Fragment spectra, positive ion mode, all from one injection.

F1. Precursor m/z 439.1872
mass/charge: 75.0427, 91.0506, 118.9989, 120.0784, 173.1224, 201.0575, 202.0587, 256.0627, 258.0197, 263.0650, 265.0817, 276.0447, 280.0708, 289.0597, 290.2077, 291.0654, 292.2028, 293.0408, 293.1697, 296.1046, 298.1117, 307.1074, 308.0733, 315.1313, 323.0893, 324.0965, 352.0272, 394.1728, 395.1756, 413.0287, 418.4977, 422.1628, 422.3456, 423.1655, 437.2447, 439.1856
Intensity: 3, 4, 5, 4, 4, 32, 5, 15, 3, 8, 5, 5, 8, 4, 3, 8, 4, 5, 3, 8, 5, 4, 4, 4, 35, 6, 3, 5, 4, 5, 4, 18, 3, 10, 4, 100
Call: Ion formula probably C24H27N2O6+. This scan alone may not settle the call. Observed at 163 s.

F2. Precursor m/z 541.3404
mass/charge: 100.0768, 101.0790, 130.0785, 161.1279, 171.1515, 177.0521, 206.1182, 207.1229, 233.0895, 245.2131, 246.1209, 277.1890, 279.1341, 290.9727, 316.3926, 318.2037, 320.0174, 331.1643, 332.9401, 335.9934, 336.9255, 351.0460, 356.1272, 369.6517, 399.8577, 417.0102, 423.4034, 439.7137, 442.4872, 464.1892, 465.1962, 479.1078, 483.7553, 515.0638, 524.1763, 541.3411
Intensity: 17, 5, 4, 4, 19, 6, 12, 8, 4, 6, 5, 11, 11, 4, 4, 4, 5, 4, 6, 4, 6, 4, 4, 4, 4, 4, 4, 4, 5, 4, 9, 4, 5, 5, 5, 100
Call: Ion formula probably C30H45N4O5+. This scan alone may not settle the call. Observed at 163 s.

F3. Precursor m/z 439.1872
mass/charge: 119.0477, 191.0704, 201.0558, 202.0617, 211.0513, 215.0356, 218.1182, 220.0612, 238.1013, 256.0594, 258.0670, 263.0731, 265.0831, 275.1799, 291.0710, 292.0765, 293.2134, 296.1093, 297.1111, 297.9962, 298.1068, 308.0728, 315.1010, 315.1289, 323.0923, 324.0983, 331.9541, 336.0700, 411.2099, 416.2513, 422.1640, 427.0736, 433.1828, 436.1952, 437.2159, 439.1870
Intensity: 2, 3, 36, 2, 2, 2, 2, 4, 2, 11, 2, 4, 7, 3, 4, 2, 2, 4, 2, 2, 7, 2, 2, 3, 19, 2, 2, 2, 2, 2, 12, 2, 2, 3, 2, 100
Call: Ion formula probably C24H27N2O6+. This scan alone may not settle the call. Observed at 164 s.

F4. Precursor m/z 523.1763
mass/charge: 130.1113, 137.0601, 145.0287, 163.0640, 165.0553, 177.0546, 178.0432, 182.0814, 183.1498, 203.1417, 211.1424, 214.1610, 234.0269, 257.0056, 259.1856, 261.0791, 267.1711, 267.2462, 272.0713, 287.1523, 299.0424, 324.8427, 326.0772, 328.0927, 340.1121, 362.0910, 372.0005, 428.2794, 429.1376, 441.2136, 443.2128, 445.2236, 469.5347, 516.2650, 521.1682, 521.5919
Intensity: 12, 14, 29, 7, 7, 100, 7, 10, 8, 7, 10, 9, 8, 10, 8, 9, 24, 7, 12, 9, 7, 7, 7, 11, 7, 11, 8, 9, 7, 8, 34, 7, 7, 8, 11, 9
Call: Ion C24H31N2O9S+, likely [M+H]+ of C24H30N2O9S; structure open. This scan alone may not settle the call. Observed at 164 s.
Fragment ions: m/z 137.0601 C8H9O2+; m/z 145.0287 C9H5O2+; m/z 165.0553 C9H9O3+; m/z 177.0546 C10H9O3+; m/z 182.0814 C9H12NO3+; m/z 183.1498 C10H19N2O+; m/z 261.0791 C11H17O5S+; m/z 267.1711 C14H23N2O3+; m/z 299.0424 C9H15O9S+; m/z 362.0910 C14H20NO8S+; m/z 429.1376 C23H25O6S+
Ranked candidates for C24H30N2O9S [M+H]+: COc1cc(CCC(=O)NCCCCNC(=O)C=Cc2ccc(OS(=O)(=O)O)c(OC)c2)ccc1O (in silico), p=0.15; other, p=0.85

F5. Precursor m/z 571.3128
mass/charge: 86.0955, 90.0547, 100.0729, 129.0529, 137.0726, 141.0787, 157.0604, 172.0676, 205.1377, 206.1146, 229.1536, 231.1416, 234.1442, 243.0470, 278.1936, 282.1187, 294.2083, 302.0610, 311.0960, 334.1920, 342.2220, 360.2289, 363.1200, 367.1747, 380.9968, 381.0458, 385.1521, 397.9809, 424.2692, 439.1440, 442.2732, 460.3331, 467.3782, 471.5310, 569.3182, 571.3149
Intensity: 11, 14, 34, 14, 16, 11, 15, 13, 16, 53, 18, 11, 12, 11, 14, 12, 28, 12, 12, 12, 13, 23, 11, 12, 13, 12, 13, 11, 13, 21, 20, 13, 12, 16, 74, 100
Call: Small ions: 157.0604 C6H9N2O3+, 90.0547 C3H8NO2+. Observed at 165 s.

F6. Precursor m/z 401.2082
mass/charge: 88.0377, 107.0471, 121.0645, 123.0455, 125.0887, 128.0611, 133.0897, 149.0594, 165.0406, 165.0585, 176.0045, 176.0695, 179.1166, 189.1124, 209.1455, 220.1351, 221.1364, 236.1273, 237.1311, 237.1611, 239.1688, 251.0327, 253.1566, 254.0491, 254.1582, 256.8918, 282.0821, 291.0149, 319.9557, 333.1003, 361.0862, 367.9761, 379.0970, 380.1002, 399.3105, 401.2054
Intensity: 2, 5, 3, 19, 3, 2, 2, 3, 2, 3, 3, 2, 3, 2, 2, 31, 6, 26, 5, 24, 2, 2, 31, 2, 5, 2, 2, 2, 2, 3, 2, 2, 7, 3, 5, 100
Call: Small ions: 165.0406 C6H5N4O2+, 121.0645 C8H9O+. Observed at 166 s.

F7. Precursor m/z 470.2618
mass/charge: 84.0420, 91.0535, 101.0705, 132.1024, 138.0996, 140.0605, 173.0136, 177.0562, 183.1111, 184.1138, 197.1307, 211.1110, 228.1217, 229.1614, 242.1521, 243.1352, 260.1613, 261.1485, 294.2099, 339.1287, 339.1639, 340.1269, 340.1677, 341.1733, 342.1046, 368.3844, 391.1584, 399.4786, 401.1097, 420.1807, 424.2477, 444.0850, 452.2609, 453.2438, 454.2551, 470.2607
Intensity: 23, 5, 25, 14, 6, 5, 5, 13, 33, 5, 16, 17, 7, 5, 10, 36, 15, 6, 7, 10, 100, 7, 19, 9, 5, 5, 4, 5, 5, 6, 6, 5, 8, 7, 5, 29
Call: Ion C21H36N5O7+, likely [M+H]+ of C21H35N5O7; structure open. Observed at 166 s.

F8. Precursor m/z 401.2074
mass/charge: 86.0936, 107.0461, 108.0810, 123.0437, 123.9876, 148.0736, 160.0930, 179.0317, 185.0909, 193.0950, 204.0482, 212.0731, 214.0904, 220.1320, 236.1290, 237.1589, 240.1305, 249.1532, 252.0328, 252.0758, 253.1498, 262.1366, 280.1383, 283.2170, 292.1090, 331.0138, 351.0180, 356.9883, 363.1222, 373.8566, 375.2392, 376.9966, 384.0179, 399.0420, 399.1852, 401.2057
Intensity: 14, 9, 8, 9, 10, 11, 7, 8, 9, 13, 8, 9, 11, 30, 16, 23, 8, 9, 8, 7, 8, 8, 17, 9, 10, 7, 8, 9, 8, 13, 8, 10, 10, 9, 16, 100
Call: Composition C22H29N2O5+; not identified further. This scan alone may not settle the call. Observed at 167 s.

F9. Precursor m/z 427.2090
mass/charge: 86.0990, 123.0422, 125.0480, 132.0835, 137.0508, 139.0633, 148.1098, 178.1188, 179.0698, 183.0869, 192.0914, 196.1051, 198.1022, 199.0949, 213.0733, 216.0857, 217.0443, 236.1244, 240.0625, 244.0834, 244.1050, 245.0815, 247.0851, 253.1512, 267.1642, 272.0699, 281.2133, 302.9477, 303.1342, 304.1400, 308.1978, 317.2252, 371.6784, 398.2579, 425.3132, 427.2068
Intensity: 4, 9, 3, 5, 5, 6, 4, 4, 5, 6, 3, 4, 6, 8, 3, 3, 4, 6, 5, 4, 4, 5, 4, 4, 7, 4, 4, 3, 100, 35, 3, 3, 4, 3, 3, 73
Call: Ion formula probably C21H27N6O4+. Observed at 170 s.
Fragment ions: m/z 178.1188 C6H16N3O3+; m/z 179.0698 C10H11O3+; m/z 183.0869 C7H11N4O2+; m/z 198.1022 C12H12N3+; m/z 244.0834 C11H10N5O2+; m/z 245.0815 C14H13O4+; m/z 303.1342 C16H19N2O4+; m/z 427.2068 precursor

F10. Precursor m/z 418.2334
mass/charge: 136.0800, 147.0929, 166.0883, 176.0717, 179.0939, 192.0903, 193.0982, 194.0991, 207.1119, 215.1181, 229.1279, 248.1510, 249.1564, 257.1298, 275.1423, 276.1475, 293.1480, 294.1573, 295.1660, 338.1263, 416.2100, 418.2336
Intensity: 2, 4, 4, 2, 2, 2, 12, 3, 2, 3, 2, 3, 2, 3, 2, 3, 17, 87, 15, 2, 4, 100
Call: Ion formula probably C23H28N7O+. This scan alone may not settle the call. Observed at 171 s.

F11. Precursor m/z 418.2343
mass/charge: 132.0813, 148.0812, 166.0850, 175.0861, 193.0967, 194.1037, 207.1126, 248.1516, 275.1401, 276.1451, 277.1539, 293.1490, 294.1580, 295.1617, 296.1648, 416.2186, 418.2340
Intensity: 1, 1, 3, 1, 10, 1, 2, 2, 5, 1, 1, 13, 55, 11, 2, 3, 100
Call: Ion formula probably C23H28N7O+. This scan alone may not settle the call. Observed at 172 s.
Fragment ions: m/z 294.1580 C16H18N6+•; m/z 418.2340 precursor
Ranked candidates for C23H27N7O [M+H]+: O=C1NCC2(CCCC2)n2c1cc1cnc(Nc3ccc(N4CCCCC4)cn3)nc12, p=0.13; [C-]#[N+]c1c(C2CCNCC2)cc(Nc2cc(C)[nH]n2)nc1NCCOc1ccccc1, p=0.05; other, p=0.82

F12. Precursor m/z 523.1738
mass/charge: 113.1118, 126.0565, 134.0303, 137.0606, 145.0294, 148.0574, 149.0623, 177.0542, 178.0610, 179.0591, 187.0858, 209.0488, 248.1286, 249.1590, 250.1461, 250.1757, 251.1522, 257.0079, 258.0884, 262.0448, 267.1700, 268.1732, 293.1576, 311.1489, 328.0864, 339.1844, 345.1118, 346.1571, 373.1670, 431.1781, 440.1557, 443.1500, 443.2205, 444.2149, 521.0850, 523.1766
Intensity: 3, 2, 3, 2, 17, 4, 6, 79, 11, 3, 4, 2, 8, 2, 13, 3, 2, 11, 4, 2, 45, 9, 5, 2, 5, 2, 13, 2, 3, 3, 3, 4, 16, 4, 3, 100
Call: Ion C24H31N2O9S+, likely [M+H]+ of C24H30N2O9S; structure open. This scan alone may not settle the call. Observed at 175 s.
Fragment ions: m/z 149.0623 C6H13O2S+; m/z 177.0542 C10H9O3+; m/z 187.0858 C11H11N2O+; m/z 248.1286 C14H18NO3+; m/z 267.1700 C14H23N2O3+; m/z 293.1576 C17H25O2S+; m/z 523.1766 precursor
Ranked candidates for C24H30N2O9S [M+H]+: COc1cc(CCC(=O)NCCCCNC(=O)C=Cc2ccc(OS(=O)(=O)O)c(OC)c2)ccc1O (in silico), p=0.15; other, p=0.85

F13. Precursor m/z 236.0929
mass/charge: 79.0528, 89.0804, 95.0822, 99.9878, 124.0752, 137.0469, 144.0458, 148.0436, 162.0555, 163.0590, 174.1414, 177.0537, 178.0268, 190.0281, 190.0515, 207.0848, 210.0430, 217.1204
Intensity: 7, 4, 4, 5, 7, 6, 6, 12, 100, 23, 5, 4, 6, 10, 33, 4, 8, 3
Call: Ion C12H14NO4+, likely [M+H]+ of C12H13NO4; structure open. This scan alone may not settle the call. Observed at 175 s.
Fragment ions: m/z 124.0752 C7H10NO+; m/z 162.0555 C9H8NO2+

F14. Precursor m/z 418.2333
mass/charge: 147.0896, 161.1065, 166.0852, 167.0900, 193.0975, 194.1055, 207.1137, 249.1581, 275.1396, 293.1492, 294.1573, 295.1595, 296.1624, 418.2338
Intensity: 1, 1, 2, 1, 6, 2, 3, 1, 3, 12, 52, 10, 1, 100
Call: Ion formula probably C23H28N7O+. This scan alone may not settle the call. Observed at 179 s.
Fragment ions: m/z 294.1573 C16H18N6+•; m/z 418.2338 precursor
Ranked candidates for C23H27N7O [M+H]+: O=C1NCC2(CCCC2)n2c1cc1cnc(Nc3ccc(N4CCCCC4)cn3)nc12, p=0.13; [C-]#[N+]c1c(C2CCNCC2)cc(Nc2cc(C)[nH]n2)nc1NCCOc1ccccc1, p=0.05; other, p=0.82

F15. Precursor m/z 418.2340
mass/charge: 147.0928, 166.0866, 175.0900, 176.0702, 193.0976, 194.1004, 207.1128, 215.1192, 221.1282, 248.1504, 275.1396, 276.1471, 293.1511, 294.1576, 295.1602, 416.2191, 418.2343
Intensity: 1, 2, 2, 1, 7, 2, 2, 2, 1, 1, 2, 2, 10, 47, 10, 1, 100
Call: Ion C23H28N7O+, likely [M+H]+ of C23H27N7O; structure open. This scan alone may not settle the call. Observed at 180 s.
Fragment ions: m/z 293.1511 C16H17N6+; m/z 294.1576 C16H18N6+•; m/z 418.2343 precursor
Ranked candidates for C23H27N7O [M+H]+: O=C1NCC2(CCCC2)n2c1cc1cnc(Nc3ccc(N4CCCCC4)cn3)nc12, p=0.13; [C-]#[N+]c1c(C2CCNCC2)cc(Nc2cc(C)[nH]n2)nc1NCCOc1ccccc1, p=0.05; other, p=0.82

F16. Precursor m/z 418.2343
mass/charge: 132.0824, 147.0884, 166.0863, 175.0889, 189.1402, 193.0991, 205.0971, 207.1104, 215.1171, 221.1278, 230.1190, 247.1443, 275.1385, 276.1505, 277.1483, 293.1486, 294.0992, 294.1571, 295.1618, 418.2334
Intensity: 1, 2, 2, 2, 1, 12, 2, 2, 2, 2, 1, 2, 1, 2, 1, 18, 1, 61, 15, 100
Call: Ion formula probably C23H28N7O+. This scan alone may not settle the call. Observed at 181 s.

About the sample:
Organism or sample type: Homo sapiens
Mass spectrometer: impact
Study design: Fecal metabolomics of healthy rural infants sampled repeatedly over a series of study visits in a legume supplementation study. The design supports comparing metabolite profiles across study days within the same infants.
Time: day 2
Method: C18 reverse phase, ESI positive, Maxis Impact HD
Material: feces
Extract: ethanol-water (9:1)
Clinical group: healthy
Data set: Malawi Legume Study
